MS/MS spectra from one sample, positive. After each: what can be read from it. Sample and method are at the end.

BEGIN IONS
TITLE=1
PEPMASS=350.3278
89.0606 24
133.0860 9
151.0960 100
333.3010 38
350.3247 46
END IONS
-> Tentatively 2-[2-(2-tridecoxyethoxy)ethoxy]ethanol, CCCCCCCCCCCCCOCCOCCOCCO or a related isomer (C19H40O4, [M+NH4]+). Elutes at 2.2 min.
Ranked candidates for C19H40O4 [M+NH4]+: 2-[2-(2-tridecoxyethoxy)ethoxy]ethanol, CCCCCCCCCCCCCOCCOCCOCCO (51%) | not listed (49%)
Peak assignments: 350.3247 C19H44NO4+ precursor | 333.3010 C19H41O4+ loss of NH3 | 151.0960 C6H15O4+ loss of C13H29N

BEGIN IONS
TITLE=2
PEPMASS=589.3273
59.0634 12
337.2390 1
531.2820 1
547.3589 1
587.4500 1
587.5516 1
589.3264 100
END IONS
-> Tentative composition C35H45N2O6+. This ion alone may not settle the call. Elutes at 2.3 min.

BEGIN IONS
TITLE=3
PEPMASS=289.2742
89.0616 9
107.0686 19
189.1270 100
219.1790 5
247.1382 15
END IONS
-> Composition C17H37O3+; not identified further. A better scan would help confirm this. Elutes at 2.3 min.

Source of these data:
Organism: Homo sapiens
Study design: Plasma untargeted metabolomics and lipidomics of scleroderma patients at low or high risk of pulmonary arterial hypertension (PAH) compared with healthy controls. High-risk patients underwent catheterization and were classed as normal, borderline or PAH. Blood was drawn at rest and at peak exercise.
Clinical group: scleroderma, high risk, normal pulmonary pressures
Material: plasma
Method: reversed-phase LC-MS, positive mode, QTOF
Treatment: rest
Study: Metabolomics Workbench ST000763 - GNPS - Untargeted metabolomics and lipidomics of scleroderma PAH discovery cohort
